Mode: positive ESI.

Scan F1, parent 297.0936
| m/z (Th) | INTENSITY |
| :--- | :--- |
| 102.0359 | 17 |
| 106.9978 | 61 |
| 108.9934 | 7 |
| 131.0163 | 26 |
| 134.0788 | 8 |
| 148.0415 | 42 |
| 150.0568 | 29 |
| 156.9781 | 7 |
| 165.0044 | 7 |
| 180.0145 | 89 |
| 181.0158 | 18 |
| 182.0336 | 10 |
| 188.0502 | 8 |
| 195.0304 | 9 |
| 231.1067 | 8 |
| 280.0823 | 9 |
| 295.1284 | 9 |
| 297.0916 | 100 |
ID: Likely Penicillamine disulfide, CC(C)(SSC(C)(C)C(N)C(=O)O)C(N)C(=O)O (C10H20N2O4S2, [M+H]+). Likely class: Carboxylic acids and derivatives. (p = 0.87). Retention 0.5 min.
Peak assignments: 106.9978 = C3H7S2+; 131.0163 = C5H7O2S+; 148.0415 = C5H10NO2S+; 156.9781 = C6H5OS2+; 165.0044 = C5H9O2S2+; 180.0145 = C5H10NO2S2+; 297.0916 = precursor
Chance of each structure for C10H20N2O4S2 [M+H]+: Penicillamine disulfide, CC(C)(SSC(C)(C)C(N)C(=O)O)C(N)C(=O)O (0.87); other (0.13)

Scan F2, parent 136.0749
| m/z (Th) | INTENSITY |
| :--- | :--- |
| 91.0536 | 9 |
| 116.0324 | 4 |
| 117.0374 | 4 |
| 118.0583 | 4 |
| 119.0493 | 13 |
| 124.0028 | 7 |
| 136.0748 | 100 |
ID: Best ion formula, uncertain: C8H10NO+. Possibly formed in the source. (p = 0.85). Retention 0.5 min.
Peak assignments: 91.0536 = C7H7+ (CH3NO lost); 119.0493 = C8H7O+ (NH3 lost); 136.0748 = precursor

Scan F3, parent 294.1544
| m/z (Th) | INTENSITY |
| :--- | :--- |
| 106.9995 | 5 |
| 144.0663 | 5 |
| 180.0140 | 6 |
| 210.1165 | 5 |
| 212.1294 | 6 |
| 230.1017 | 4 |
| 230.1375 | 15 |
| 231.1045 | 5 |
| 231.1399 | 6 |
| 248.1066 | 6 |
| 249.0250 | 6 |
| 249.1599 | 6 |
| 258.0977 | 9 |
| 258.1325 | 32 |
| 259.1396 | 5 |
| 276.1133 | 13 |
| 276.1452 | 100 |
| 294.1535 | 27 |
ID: Likely formula C12H23NO7 ([M+H]+, ion C12H24NO7+). (p = 0.83). Retention 0.5 min.
Peak assignments: 180.0140 = C4H6NO7+; 230.1017 = C10H16NO5+ (C2H8O2 lost); 230.1375 = C11H20NO4+ (CH2O2 + H2O lost); 258.1325 = C12H20NO5+ (2 H2O lost); 276.1452 = C12H22NO6+ (H2O lost); 294.1535 = precursor

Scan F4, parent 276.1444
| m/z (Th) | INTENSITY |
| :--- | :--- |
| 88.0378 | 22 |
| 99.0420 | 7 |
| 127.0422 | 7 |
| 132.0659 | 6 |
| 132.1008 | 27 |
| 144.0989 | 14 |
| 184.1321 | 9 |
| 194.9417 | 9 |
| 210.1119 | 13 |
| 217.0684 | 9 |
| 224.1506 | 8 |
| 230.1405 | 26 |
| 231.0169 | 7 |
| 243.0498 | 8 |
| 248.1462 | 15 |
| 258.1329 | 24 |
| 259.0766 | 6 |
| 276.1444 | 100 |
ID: The ion is C12H22NO6+. A better scan would help confirm this. Retention 0.6 min.

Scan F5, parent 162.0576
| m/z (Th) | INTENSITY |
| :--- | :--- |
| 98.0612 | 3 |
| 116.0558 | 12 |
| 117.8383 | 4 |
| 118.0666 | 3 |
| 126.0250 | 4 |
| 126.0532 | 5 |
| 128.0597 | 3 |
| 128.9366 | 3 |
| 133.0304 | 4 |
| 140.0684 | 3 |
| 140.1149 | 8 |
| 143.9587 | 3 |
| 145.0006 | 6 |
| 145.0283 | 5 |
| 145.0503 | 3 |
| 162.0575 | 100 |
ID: Best ion formula, uncertain: C6H12NO2S+. A better scan would help confirm this. Retention 0.7 min.

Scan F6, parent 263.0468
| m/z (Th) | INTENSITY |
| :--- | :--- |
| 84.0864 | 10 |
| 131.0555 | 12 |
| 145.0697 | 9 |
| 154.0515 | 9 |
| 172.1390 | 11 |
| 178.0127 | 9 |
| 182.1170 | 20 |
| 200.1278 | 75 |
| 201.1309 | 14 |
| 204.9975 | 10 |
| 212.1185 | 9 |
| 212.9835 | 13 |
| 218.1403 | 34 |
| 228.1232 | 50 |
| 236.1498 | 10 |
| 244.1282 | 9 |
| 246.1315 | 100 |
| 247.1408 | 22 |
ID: No formula scored well. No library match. Retention 0.8 min.

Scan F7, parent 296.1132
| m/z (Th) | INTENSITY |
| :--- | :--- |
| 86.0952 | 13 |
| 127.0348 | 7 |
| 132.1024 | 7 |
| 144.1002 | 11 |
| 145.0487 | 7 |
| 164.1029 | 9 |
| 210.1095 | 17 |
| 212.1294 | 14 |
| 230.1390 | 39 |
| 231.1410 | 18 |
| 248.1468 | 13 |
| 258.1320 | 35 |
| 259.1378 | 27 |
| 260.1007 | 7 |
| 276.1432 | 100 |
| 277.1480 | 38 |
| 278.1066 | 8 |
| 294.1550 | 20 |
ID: By mass alone: 132.1024 C6H14NO2+, 86.0952 C5H12N+. No formula scored well. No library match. Retention 0.9 min.

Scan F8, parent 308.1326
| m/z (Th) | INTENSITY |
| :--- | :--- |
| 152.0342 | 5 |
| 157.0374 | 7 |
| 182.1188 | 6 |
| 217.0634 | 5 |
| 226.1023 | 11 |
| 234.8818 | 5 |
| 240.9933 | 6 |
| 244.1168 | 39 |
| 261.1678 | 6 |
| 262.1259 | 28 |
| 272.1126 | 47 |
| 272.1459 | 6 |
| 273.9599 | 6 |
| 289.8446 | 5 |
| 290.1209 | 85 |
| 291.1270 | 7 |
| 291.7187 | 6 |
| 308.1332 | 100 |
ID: Likely formula C12H21NO8 ([M+H]+, ion C12H22NO8+). Likely class: Carboxylic acids and derivatives. A better scan would help confirm this. (p = 0.88). Retention 0.9 min.
Peak assignments: 152.0342 = C7H6NO3+; 244.1168 = C11H18NO5+ (CH2O2 + H2O lost); 272.1126 = C12H18NO6+ (2 H2O lost); 290.1209 = C12H20NO7+ (H2O lost); 308.1332 = precursor

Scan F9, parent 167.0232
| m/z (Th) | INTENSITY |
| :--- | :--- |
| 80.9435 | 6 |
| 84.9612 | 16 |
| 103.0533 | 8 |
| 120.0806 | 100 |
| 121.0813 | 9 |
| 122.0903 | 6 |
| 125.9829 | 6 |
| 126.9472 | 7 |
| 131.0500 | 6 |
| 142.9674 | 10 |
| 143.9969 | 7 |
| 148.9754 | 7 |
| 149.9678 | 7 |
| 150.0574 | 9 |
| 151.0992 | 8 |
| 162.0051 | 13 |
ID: By mass alone: 103.0533 C8H7+. No formula scored well. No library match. Retention 1.4 min.

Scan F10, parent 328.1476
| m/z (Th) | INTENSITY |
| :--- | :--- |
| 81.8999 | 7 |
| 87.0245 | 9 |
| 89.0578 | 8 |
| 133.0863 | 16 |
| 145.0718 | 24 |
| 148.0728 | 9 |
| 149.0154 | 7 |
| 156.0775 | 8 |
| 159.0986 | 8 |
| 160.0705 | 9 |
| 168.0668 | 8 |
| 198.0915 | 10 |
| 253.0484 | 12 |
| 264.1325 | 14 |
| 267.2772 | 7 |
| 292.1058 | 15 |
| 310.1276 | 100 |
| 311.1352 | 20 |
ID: Mass differences fit CH2O2 + H2O to 264.1325. By mass alone: 133.0863 C6H13O3+. No formula scored well. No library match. Retention 1.4 min.

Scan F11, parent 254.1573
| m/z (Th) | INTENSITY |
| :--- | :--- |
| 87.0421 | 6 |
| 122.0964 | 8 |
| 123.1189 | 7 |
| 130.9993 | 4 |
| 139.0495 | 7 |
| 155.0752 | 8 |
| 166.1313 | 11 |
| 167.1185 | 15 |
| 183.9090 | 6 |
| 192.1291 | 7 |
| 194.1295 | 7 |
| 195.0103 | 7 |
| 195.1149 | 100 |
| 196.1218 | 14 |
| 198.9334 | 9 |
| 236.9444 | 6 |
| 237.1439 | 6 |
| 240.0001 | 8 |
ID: By mass alone: 122.0964 C8H12N+. No formula scored well. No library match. Retention 1.7 min.

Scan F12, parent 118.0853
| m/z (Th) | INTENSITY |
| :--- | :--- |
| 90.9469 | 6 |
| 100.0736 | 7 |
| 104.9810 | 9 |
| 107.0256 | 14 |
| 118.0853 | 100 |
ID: Best ion formula, uncertain: C5H12NO2+. A better scan would help confirm this. Retention 1.8 min.

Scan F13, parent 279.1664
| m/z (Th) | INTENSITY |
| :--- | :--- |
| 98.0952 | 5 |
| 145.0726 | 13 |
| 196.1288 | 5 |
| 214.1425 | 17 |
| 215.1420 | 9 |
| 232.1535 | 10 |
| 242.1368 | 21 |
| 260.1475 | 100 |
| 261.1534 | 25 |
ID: Tentative formulas, best first: C10H23N4O5+ (score 0.72, explains 68%). The first would be C10H22N4O5 as [M+H]+. Under C10H23N4O5+: peaks explained: 196.1288 C6H18N3O4+, 145.0726 C4H9N4O2+, 98.0952 C6H12N+. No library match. Retention 2.0 min.

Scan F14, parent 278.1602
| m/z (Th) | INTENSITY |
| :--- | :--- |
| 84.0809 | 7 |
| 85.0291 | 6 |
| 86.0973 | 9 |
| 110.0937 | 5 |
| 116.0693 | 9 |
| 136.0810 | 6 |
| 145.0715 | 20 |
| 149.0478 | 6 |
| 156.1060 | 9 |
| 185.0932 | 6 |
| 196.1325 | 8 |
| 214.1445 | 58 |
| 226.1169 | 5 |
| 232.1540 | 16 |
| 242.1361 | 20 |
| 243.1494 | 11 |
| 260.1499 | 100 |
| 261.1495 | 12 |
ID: Mass differences fit H2O to 260.1499, CH2O2 to 232.1540, CH2O2 + H2O to 214.1445. Tentative formulas, best first: C12H24NO6+ (score 0.91, explains 45%). The first would be C12H23NO6 as [M+H]+. Under C12H24NO6+: fragment formulas: 260.1499 C12H22NO5+, 232.1540 C11H22NO4+, 214.1445 C11H20NO3+, 196.1325 C11H18NO2+, 85.0291 C4H5O2+, 84.0809 C5H10N+. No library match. Retention 2.2 min.

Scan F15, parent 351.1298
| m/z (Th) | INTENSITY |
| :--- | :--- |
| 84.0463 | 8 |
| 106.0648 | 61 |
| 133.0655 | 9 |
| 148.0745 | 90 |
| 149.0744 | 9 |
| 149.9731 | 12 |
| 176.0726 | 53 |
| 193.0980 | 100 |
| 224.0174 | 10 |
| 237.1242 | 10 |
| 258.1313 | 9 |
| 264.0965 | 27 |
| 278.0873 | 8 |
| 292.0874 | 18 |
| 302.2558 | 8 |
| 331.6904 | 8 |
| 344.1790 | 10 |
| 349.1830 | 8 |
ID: By mass alone: 106.0648 C7H8N+. No formula scored well. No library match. Retention 2.2 min.

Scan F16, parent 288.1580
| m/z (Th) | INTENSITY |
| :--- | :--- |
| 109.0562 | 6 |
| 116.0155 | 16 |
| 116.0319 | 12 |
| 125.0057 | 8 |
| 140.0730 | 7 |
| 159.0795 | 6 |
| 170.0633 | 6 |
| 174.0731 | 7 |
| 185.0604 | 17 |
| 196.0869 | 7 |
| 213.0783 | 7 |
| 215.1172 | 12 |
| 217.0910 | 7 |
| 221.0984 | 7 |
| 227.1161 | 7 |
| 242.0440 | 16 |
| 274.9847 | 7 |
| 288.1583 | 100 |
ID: No formula scored well. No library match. Retention 2.2 min.

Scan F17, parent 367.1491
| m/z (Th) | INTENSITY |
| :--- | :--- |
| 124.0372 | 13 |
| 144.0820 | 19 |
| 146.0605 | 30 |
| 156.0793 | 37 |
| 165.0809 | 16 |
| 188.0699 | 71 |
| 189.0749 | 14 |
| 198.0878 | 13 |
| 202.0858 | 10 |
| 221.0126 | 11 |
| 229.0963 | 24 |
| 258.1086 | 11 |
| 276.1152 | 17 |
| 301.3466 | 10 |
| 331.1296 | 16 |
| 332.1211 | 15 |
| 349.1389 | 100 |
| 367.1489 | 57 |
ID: [M+H]+ of C17H22N2O7; probably 1-beta-D-Glucopyranosyl-L-tryptophan, NC(Cc1cn(C2OC(CO)C(O)C(O)C2O)c2ccccc12)C(=O)O or a near isomer. A better scan would help confirm this. (p = 0.71). Retention 2.3 min.
Peak assignments: 146.0605 = C9H8NO+; 188.0699 = C11H10NO2+; 198.0878 = C10H14O4+•; 202.0858 = C12H12NO2+; 229.0963 = C13H13N2O2+; 258.1086 = C12H18O6+•; 331.1296 = C17H19N2O5+ (2 H2O lost); 349.1389 = C17H21N2O6+ (H2O lost); 367.1489 = precursor
Chance of each structure for C17H22N2O7 [M+H]+: 1-beta-D-Glucopyranosyl-L-tryptophan, NC(Cc1cn(C2OC(CO)C(O)C(O)C2O)c2ccccc12)C(=O)O (0.10); Tryptophan 2-C-mannoside, NC(Cc1c(C2OC(CO)C(O)C(O)C2O)[nH]c2ccccc12)C(=O)O (0.09); other (0.81)

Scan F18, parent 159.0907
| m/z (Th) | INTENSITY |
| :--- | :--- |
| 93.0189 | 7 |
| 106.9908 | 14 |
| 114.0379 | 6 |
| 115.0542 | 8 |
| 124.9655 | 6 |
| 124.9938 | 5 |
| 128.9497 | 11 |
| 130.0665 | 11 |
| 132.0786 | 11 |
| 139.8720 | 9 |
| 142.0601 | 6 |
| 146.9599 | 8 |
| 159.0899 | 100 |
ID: Best ion formula, uncertain: C10H11N2+. A better scan would help confirm this. Retention 2.3 min.

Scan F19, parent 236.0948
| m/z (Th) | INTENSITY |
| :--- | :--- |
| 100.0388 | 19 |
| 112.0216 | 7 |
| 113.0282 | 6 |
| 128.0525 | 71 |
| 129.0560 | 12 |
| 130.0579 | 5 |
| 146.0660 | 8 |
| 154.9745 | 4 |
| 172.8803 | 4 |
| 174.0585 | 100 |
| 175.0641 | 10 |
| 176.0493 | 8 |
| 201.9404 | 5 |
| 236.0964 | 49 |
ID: Tentative formulas, best first: C9H18NO4S+ (score 0.74, explains 62%). Under C9H18NO4S+: assigned ions: 174.0585 C7H12NO2S+, 128.0525 C6H10NS+, 112.0216 C5H6NS+, 100.0388 C4H6NO2+. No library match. Retention 2.3 min.

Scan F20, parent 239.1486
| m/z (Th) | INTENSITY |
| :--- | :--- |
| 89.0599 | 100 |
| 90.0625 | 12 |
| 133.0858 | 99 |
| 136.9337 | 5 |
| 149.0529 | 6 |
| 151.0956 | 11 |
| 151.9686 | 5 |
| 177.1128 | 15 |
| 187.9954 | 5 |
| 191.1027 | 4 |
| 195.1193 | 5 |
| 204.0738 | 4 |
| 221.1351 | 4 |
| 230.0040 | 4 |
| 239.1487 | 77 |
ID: Likely pentaethylene glycol, OCCOCCOCCOCCOCCO (C10H22O6, [M+H]+). Likely class: Organooxygen compounds. A better scan would help confirm this. (p = 0.86). Retention 2.4 min.
Peak assignments: 89.0599 = C4H9O2+; 133.0858 = C6H13O3+; 151.0956 = C6H15O4+ (C4H8O2 lost); 177.1128 = C8H17O4+ (C2H6O2 lost); 239.1487 = precursor
Chance of each structure for C10H22O6 [M+H]+: pentaethylene glycol, OCCOCCOCCOCCOCCO (0.86); other (0.14)

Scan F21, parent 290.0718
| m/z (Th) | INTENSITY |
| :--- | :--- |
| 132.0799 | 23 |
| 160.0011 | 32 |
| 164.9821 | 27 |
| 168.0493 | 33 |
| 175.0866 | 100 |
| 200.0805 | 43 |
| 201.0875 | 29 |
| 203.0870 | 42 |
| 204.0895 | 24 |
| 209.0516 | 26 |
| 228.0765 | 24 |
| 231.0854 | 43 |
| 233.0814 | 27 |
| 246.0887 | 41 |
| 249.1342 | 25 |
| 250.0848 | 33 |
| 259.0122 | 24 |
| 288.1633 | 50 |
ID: No formula scored well. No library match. Retention 2.4 min.

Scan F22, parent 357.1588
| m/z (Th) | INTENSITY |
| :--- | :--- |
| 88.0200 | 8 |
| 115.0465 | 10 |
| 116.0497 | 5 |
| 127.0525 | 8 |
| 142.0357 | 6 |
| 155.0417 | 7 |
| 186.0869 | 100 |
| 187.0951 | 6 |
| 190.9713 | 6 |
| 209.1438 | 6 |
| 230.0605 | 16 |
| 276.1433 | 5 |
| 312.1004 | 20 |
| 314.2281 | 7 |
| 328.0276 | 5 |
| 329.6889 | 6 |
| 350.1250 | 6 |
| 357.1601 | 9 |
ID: Mass differences fit C2H7N to 312.1004. By mass alone: 116.0497 C8H6N+. No formula scored well. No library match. Retention 2.4 min.

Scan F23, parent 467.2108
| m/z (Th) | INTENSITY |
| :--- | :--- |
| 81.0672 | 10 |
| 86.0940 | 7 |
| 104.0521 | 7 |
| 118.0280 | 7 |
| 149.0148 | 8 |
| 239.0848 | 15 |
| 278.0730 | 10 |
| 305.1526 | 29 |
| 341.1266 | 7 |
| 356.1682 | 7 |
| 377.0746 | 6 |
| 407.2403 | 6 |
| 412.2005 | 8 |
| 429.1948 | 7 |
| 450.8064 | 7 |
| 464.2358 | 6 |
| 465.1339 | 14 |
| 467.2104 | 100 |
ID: Best ion formula, uncertain: C18H36NaO12+. A better scan would help confirm this. Retention 2.4 min.

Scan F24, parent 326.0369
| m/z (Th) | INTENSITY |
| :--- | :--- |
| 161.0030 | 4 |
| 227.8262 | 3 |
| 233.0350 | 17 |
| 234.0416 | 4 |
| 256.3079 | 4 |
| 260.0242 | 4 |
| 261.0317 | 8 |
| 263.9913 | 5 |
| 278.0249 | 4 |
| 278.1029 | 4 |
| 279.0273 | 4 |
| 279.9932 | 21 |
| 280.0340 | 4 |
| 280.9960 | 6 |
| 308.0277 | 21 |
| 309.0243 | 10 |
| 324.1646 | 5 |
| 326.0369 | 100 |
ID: Likely Urothion, CSc1c(C(O)CO)sc2nc3nc(N)[nH]c(=O)c3nc12 (C11H11N5O3S2, [M+H]+). Retention 2.5 min.

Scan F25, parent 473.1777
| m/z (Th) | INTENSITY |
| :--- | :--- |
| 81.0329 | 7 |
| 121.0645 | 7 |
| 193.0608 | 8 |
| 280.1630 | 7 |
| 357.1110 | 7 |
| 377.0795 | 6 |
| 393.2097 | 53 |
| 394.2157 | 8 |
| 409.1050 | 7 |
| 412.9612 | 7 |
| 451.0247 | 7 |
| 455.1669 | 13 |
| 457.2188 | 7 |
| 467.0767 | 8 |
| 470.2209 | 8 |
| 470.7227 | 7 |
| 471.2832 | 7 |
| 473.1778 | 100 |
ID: Mass differences fit H2O to 455.1669, HPO3 to 393.2097. No formula scored well. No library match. Retention 2.5 min.

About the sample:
Species: Homo sapiens
Instrument: maXis
Study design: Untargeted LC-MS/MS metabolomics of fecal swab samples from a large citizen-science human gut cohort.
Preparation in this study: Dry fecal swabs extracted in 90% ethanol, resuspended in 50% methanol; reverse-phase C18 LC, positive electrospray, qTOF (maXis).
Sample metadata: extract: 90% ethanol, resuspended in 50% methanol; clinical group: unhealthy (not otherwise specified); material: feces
Title: AmericanGut3K dataset
